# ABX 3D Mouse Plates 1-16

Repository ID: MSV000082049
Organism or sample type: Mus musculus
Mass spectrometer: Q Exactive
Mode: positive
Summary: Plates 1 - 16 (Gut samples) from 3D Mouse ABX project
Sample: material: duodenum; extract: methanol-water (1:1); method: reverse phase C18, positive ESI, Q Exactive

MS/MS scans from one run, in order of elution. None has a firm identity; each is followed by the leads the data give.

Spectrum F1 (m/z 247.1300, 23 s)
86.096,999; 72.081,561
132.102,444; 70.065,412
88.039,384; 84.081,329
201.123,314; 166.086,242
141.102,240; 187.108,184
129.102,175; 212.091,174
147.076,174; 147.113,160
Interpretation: Ion C10H19N2O5+, likely [M+H]+ of C10H18N2O5; structure open. Confidence 0.97.
Ranked candidates for C10H18N2O5 [M+H]+: Asp-Ile, CCC(C)C(NC(=O)C(N)CC(=O)O)C(=O)O 30%; aspartylleucine, CC(C)CC(NC(=O)C(N)CC(=O)O)C(=O)O 18%; something else 52%
Peaks: 212.091: C10H14NO4+ loss of H2O + NH3; 201.123: C9H17N2O3+ loss of CH2O2; 187.108: C8H15N2O3+ loss of C2H4O2; 166.086: C9H12NO2+ loss of CH7NO3; 147.113: C6H15N2O2+; 147.076: C5H11N2O3+; 141.102: C7H13N2O+; 132.102: C6H14NO2+; 88.039: C3H6NO2+; 86.096: C5H12N+; 84.081: C5H10N+; 72.081: C4H10N+; 70.065: C4H8N+

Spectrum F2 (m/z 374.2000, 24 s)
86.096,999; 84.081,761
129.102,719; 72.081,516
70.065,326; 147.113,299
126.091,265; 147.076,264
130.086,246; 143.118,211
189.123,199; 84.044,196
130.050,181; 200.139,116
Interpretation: Low-mass fragments fit 147.113 C6H15N2O2+, 147.076 C5H11N2O3+, 143.118 C7H15N2O+, 130.086 C6H12NO2+, 130.050 C5H8NO3+, 126.091 C7H12NO+, 86.096 C5H12N+, 84.081 C5H10N+, 84.044 C4H6NO+, 72.081 C4H10N+, 70.065 C4H8N+.

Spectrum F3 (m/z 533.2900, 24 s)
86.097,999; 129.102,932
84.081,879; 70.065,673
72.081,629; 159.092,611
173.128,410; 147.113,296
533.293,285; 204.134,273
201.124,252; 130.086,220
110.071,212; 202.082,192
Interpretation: Ion formula probably C22H41N6O9+. This ion alone may not settle the call. Confidence 0.62.
Peaks: 533.293: C22H41N6O9+ precursor; 204.134: C8H18N3O3+; 202.082: C7H12N3O4+; 201.124: C9H17N2O3+; 173.128: C8H17N2O2+; 159.092: C10H11N2+; 147.113: C6H15N2O2+; 130.086: C6H12NO2+; 110.071: C5H8N3+; 86.097: C5H12N+; 84.081: C5H10N+; 72.081: C4H10N+; 70.065: C4H8N+

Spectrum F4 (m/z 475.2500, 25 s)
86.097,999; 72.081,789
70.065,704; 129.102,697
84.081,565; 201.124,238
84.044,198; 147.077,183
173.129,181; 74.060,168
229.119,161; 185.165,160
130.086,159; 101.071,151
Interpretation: Ion C19H35N6O8+, likely [M+H]+ of C19H34N6O8; structure open. This scan alone may not settle the call. Confidence 0.89.
Peaks: 229.119: C10H17N2O4+; 201.124: C9H17N2O3+; 185.165: C10H21N2O+; 173.129: C8H17N2O2+; 147.077: C5H11N2O3+; 130.086: C6H12NO2+; 101.071: C4H9N2O+; 86.097: C5H12N+; 84.081: C5H10N+; 84.044: C4H6NO+; 74.060: C3H8NO+; 72.081: C4H10N+; 70.065: C4H8N+

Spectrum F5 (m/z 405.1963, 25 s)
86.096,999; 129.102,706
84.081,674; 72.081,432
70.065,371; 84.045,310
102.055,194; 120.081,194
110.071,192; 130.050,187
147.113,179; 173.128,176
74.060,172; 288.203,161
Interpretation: Ion C16H29N4O8+, likely [M+H]+ of C16H28N4O8; structure open. Confidence 0.87.
Peaks: 173.128: C8H17N2O2+; 147.113: C6H15N2O2+; 130.050: C5H8NO3+; 120.081: C8H10N+; 110.071: C5H8N3+; 102.055: C4H8NO2+; 86.096: C5H12N+; 84.081: C5H10N+; 84.045: C4H6NO+; 74.060: C3H8NO+; 72.081: C4H10N+; 70.065: C4H8N+

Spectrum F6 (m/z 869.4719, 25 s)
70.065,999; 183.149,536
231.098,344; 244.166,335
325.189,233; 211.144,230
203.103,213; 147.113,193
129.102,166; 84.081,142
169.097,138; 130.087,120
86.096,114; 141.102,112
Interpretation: [M+H]+ of C38H64N10O13; a weak lead is CC(C)CC(NC(=O)C1CCCN1C(=O)C(C)NC(=O)C(CCC(=O)O)NC(=O)C(N)C(C)O)C(=O)NC(CC(N)=O)C(=O)N1CCCC1C(=O)NC(CCCCN)C(=O)O or something close to it. Confidence 0.50.
Ranked candidates for C38H64N10O13 [M+H]+: CC(C)CC(NC(=O)C1CCCN1C(=O)C(C)NC(=O)C(CCC(=O)O)NC(=O)C(N)C(C)O)C(=O)NC(CC(N)=O)C(=O)N1CCCC1C(=O)NC(CCCCN)C(=O)O 26%; CCC(C)C(NC(=O)C1CCCN1C(=O)C(C)NC(=O)C(CCC(=O)O)NC(=O)C(N)C(C)O)C(=O)NC(CC(N)=O)C(=O)N1CCCC1C(=O)NC(CCCCN)C(=O)O (in silico) 3%; something else 71%
Peaks: 325.189: C16H21N8+; 244.166: C11H22N3O3+; 211.144: C11H19N2O2+; 203.103: C8H15N2O4+; 183.149: C10H19N2O+; 169.097: C8H13N2O2+; 147.113: C6H15N2O2+; 141.102: C7H13N2O+; 130.087: C6H12NO2+; 86.096: C5H12N+; 84.081: C5H10N+; 70.065: C4H8N+

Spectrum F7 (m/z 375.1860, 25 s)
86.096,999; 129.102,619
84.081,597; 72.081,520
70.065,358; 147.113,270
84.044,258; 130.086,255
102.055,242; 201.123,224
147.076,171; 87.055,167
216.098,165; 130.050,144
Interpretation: [M+H]+ of C15H26N4O7; a weak lead is Asn-Glu-Ile, CCC(C)C(NC(=O)C(CCC(=O)O)NC(=O)C(N)CC(N)=O)C(=O)O or something close to it. Confidence 0.51.
Peaks: 216.098: C8H14N3O4+; 201.123: C9H17N2O3+; 147.113: C6H15N2O2+; 147.076: C5H11N2O3+; 130.086: C6H12NO2+; 130.050: C5H8NO3+; 102.055: C4H8NO2+; 87.055: C3H7N2O+; 86.096: C5H12N+; 84.081: C5H10N+; 84.044: C4H6NO+; 72.081: C4H10N+; 70.065: C4H8N+

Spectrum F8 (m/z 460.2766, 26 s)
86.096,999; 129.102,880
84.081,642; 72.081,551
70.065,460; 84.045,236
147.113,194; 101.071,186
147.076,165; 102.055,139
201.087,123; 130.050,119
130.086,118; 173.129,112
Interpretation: Ion C20H38N5O7+, likely [M+H]+ of C20H37N5O7; structure open. This scan alone may not settle the call. Confidence 0.80.
Peaks: 201.087: C8H13N2O4+; 173.129: C8H17N2O2+; 147.113: C6H15N2O2+; 147.076: C5H11N2O3+; 130.086: C6H12NO2+; 130.050: C5H8NO3+; 102.055: C4H8NO2+; 101.071: C4H9N2O+; 86.096: C5H12N+; 84.081: C5H10N+; 84.045: C4H6NO+; 72.081: C4H10N+; 70.065: C4H8N+

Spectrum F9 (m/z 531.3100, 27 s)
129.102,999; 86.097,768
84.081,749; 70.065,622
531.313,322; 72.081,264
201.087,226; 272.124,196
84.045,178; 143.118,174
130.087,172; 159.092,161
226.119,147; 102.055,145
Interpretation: Ion formula probably C26H47N2O7S+. The call may need more than this one scan. Confidence 0.73.
Ranked candidates for C26H43NO7S [M+NH4]+: CC(CCC(=O)NCCS(=O)(=O)O)C1CCC2C3C(=O)C(O)C4CC(O)CCC4(C)C3CCC12C (in silico) 8%; 7-oxo-taurodeoxycholate, CC(CCC(=O)NCCS(=O)(=O)O)C1CCC2C3C(=O)CC4CC(O)CCC4(C)C3CC(O)C12C 6%; something else 86%
Peaks: 531.313: C26H47N2O7S+ precursor; 272.124: C17H20OS+•; 226.119: C12H18O4+•; 201.087: C8H13N2O4+; 159.092: C10H11N2+; 143.118: C7H15N2O+; 130.087: C6H12NO2+; 102.055: C4H8NO2+; 86.097: C5H12N+; 84.081: C5H10N+; 84.045: C4H6NO+; 72.081: C4H10N+; 70.065: C4H8N+

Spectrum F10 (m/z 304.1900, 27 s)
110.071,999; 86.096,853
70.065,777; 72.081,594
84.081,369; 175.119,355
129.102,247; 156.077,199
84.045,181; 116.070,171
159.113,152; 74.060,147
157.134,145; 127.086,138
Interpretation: Low-mass fragments fit 157.134 C8H17N2O+, 127.086 C6H11N2O+, 116.070 C5H10NO2+, 110.071 C5H8N3+, 86.096 C5H12N+, 84.081 C5H10N+, 84.045 C4H6NO+, 74.060 C3H8NO+, 72.081 C4H10N+, 70.065 C4H8N+.

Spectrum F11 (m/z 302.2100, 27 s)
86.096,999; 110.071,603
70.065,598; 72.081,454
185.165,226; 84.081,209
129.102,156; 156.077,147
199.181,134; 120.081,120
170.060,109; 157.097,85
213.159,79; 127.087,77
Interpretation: Low-mass fragments fit 120.081 C8H10N+, 110.071 C5H8N3+, 86.096 C5H12N+, 84.081 C5H10N+, 72.081 C4H10N+, 70.065 C4H8N+.

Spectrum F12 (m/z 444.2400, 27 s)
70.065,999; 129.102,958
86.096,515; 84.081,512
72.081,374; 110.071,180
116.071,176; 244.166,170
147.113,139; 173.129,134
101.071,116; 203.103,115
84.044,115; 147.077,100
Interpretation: Low-mass fragments fit 173.129 C8H17N2O2+, 147.113 C6H15N2O2+, 147.077 C5H11N2O3+, 116.071 C5H10NO2+, 110.071 C5H8N3+, 101.071 C4H9N2O+, 86.096 C5H12N+, 84.081 C5H10N+, 84.044 C4H6NO+, 72.081 C4H10N+, 70.065 C4H8N+.

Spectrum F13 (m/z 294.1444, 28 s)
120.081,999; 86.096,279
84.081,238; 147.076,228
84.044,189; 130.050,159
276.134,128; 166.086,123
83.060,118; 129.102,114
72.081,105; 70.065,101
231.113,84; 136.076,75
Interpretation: [M+H]+ of C14H19N3O4; a weak lead is Gln-Phe, NC(=O)CCC(N)C(=O)NC(Cc1ccccc1)C(=O)O or something close to it. Confidence 0.52.
Ranked candidates for C14H19N3O4 [M+H]+: Gln-Phe, NC(=O)CCC(N)C(=O)NC(Cc1ccccc1)C(=O)O 42%; Phe-Gln, NC(=O)CCC(NC(=O)C(N)Cc1ccccc1)C(=O)O 3%; something else 55%
Peaks: 276.134: C14H18N3O3+ loss of H2O; 231.113: C13H15N2O2+ loss of CH5NO2; 166.086: C9H12NO2+; 147.076: C5H11N2O3+; 136.076: C8H10NO+; 130.050: C5H8NO3+; 120.081: C8H10N+; 86.096: C5H12N+; 84.081: C5H10N+; 84.044: C4H6NO+; 83.060: C4H7N2+; 72.081: C4H10N+; 70.065: C4H8N+

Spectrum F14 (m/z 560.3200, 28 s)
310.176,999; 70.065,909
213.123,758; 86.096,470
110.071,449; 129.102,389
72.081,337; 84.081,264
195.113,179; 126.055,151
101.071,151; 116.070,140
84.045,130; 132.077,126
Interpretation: Ion C27H42N7O6+, likely [M+H]+ of C27H41N7O6; structure open. Confidence 0.79.
Peaks: 310.176: C15H24N3O4+; 213.123: C10H17N2O3+; 195.113: C10H15N2O2+; 132.077: C4H10N3O2+; 126.055: C6H8NO2+; 116.070: C5H10NO2+; 110.071: C5H8N3+; 101.071: C4H9N2O+; 86.096: C5H12N+; 84.081: C5H10N+; 84.045: C4H6NO+; 72.081: C4H10N+; 70.065: C4H8N+

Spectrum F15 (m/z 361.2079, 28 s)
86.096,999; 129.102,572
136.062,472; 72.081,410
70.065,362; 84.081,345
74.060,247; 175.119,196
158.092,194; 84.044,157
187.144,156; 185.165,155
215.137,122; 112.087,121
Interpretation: Ion formula probably C15H29N4O6+. Confidence 0.57.
Peaks: 187.144: C9H19N2O2+; 185.165: C10H21N2O+; 175.119: C6H15N4O2+; 158.092: C6H12N3O2+; 112.087: C5H10N3+; 86.096: C5H12N+; 84.081: C5H10N+; 84.044: C4H6NO+; 74.060: C3H8NO+; 72.081: C4H10N+; 70.065: C4H8N+

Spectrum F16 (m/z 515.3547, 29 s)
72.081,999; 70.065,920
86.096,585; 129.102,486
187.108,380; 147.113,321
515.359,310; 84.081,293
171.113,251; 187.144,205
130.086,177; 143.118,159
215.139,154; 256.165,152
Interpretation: Ion C24H47N6O6+, likely [M+H]+ of C24H46N6O6; structure open. Confidence 0.80.
Peaks: 515.359: C24H47N6O6+ precursor; 256.165: C12H22N3O3+; 215.139: C10H19N2O3+; 187.144: C9H19N2O2+; 187.108: C8H15N2O3+; 171.113: C8H15N2O2+; 147.113: C6H15N2O2+; 143.118: C7H15N2O+; 130.086: C6H12NO2+; 86.096: C5H12N+; 84.081: C5H10N+; 72.081: C4H10N+; 70.065: C4H8N+

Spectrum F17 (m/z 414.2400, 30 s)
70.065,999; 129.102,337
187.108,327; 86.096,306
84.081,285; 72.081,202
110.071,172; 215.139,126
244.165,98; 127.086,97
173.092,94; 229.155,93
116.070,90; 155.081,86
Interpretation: Low-mass fragments fit 173.092 C7H13N2O3+, 127.086 C6H11N2O+, 116.070 C5H10NO2+, 110.071 C5H8N3+, 86.096 C5H12N+, 84.081 C5H10N+, 72.081 C4H10N+, 70.065 C4H8N+. Candidate ion formulas, none certain: C23H32N3O4+, score 0.09.

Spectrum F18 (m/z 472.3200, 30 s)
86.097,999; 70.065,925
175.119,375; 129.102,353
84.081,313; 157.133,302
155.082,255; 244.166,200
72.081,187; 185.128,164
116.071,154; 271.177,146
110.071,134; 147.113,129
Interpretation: Low-mass fragments fit 157.133 C8H17N2O+, 155.082 C7H11N2O2+, 147.113 C6H15N2O2+, 116.071 C5H10NO2+, 110.071 C5H8N3+, 86.097 C5H12N+, 84.081 C5H10N+, 72.081 C4H10N+, 70.065 C4H8N+.

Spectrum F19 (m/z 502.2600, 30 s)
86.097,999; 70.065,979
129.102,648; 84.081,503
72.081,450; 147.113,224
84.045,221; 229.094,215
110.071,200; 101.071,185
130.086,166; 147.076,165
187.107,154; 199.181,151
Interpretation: Low-mass fragments fit 147.113 C6H15N2O2+, 147.076 C5H11N2O3+, 130.086 C6H12NO2+, 110.071 C5H8N3+, 101.071 C4H9N2O+, 86.097 C5H12N+, 84.081 C5H10N+, 84.045 C4H6NO+, 72.081 C4H10N+, 70.065 C4H8N+.

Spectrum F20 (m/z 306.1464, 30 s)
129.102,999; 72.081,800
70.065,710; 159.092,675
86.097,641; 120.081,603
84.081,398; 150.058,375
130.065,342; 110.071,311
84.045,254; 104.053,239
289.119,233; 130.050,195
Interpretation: Ion formula probably C15H20N3O4+. Confidence 0.64.
Peaks: 289.119: C15H17N2O4+ loss of NH3; 159.092: C10H11N2+; 130.065: C9H8N+; 130.050: C5H8NO3+; 120.081: C8H10N+; 110.071: C5H8N3+; 86.097: C5H12N+; 84.081: C5H10N+; 84.045: C4H6NO+; 72.081: C4H10N+; 70.065: C4H8N+

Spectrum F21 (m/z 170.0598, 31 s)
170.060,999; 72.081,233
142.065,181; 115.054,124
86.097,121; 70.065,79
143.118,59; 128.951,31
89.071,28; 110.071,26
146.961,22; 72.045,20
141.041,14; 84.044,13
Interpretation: Composition C11H8NO+; not identified further.

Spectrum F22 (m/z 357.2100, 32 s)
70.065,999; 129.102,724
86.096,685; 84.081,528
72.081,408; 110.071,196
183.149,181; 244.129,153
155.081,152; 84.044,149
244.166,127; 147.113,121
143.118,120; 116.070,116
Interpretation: Ion C16H29N4O5+, likely [M+H]+ of C16H28N4O5; structure open. Confidence 0.71.
Peaks: 244.166: C11H22N3O3+; 244.129: C10H18N3O4+; 183.149: C10H19N2O+; 155.081: C7H11N2O2+; 147.113: C6H15N2O2+; 143.118: C7H15N2O+; 116.070: C5H10NO2+; 110.071: C5H8N3+; 86.096: C5H12N+; 84.081: C5H10N+; 84.044: C4H6NO+; 72.081: C4H10N+; 70.065: C4H8N+

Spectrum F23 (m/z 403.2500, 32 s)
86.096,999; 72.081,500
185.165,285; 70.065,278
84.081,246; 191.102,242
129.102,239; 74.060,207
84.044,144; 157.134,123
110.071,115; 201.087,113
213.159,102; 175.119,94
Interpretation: Low-mass fragments fit 157.134 C8H17N2O+, 110.071 C5H8N3+, 86.096 C5H12N+, 84.081 C5H10N+, 84.044 C4H6NO+, 74.060 C3H8NO+, 72.081 C4H10N+, 70.065 C4H8N+.

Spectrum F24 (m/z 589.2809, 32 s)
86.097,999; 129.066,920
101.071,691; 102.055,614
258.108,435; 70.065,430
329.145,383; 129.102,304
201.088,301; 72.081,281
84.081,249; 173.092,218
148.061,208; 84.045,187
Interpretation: Ion C24H41N6O11+, likely [M+H]+ of C24H40N6O11; structure open. Confidence 0.89.
Peaks: 258.108: C10H16N3O5+; 173.092: C7H13N2O3+; 148.061: C5H10NO4+; 129.066: C5H9N2O2+; 102.055: C4H8NO2+; 101.071: C4H9N2O+; 86.097: C5H12N+; 84.081: C5H10N+; 84.045: C4H6NO+; 72.081: C4H10N+; 70.065: C4H8N+

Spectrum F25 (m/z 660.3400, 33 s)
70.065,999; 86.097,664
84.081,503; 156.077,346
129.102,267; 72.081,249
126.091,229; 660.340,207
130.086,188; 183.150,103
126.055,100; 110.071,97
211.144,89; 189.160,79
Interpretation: Ion formula probably C27H47N8O11+. The selected precursor is its M+1 isotope peak. Confidence 0.52.

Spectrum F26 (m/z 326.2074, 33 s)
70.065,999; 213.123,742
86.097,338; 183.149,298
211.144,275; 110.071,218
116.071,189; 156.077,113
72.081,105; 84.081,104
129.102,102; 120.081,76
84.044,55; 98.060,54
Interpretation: [M+H]+ of C16H27N3O4; a weak lead is Ile-Pro-Pro, CCC(C)C(N)C(=O)N1CCCC1C(=O)N1CCCC1C(=O)O or something close to it. Confidence 0.55.
Ranked candidates for C16H27N3O4 [M+H]+: Ile-Pro-Pro, CCC(C)C(N)C(=O)N1CCCC1C(=O)N1CCCC1C(=O)O 55%; Leu-Pro-Pro, CC(C)CC(N)C(=O)N1CCCC1C(=O)N1CCCC1C(=O)O 13%; something else 32%
Peaks: 213.123: C10H17N2O3+; 211.144: C11H19N2O2+; 183.149: C10H19N2O+; 156.077: C6H10N3O2+; 120.081: C8H10N+; 116.071: C5H10NO2+; 110.071: C5H8N3+; 98.060: C5H8NO+; 86.097: C5H12N+; 84.081: C5H10N+; 84.044: C4H6NO+; 72.081: C4H10N+; 70.065: C4H8N+

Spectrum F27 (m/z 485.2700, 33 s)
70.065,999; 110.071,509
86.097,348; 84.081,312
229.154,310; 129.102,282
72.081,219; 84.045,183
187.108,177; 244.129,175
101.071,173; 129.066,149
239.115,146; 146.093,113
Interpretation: Ion formula probably C21H37N6O7+. Confidence 0.87.
Peaks: 244.129: C10H18N3O4+; 239.115: C10H15N4O3+; 229.154: C11H21N2O3+; 187.108: C8H15N2O3+; 146.093: C5H12N3O2+; 129.066: C5H9N2O2+; 110.071: C5H8N3+; 101.071: C4H9N2O+; 86.097: C5H12N+; 84.081: C5H10N+; 84.045: C4H6NO+; 72.081: C4H10N+; 70.065: C4H8N+

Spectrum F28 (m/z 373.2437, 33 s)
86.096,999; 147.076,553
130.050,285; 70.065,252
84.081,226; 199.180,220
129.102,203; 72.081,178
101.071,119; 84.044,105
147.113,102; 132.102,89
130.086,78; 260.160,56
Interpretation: [M+H]+ of C17H32N4O5; a weak lead is Ile-Ile-Gln, CCC(C)C(N)C(=O)NC(C(=O)NC(CCC(N)=O)C(=O)O)C(C)CC or something close to it. Confidence 0.52.
Ranked candidates for C17H32N4O5 [M+H]+: Ile-Ile-Gln, CCC(C)C(N)C(=O)NC(C(=O)NC(CCC(N)=O)C(=O)O)C(C)CC 12%; Ile-Leu-Gln, CCC(C)C(N)C(=O)NC(CC(C)C)C(=O)NC(CCC(N)=O)C(=O)O 4%; Leu-Leu-Gln, CC(C)CC(N)C(=O)NC(CC(C)C)C(=O)NC(CCC(N)=O)C(=O)O 3%; something else 81%
Peaks: 260.160: C11H22N3O4+; 199.180: C11H23N2O+; 147.113: C6H15N2O2+; 147.076: C5H11N2O3+; 132.102: C6H14NO2+; 130.086: C6H12NO2+; 130.050: C5H8NO3+; 101.071: C4H9N2O+; 86.096: C5H12N+; 84.081: C5H10N+; 84.044: C4H6NO+; 72.081: C4H10N+; 70.065: C4H8N+

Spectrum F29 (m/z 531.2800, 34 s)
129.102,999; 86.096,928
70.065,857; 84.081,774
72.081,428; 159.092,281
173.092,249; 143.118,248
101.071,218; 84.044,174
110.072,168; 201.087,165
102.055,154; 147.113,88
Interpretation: Low-mass fragments fit 173.092 C7H13N2O3+, 159.092 C10H11N2+, 147.113 C6H15N2O2+, 143.118 C7H15N2O+, 110.072 C5H8N3+, 102.055 C4H8NO2+, 101.071 C4H9N2O+, 86.096 C5H12N+, 84.081 C5H10N+, 84.044 C4H6NO+, 72.081 C4H10N+, 70.065 C4H8N+.
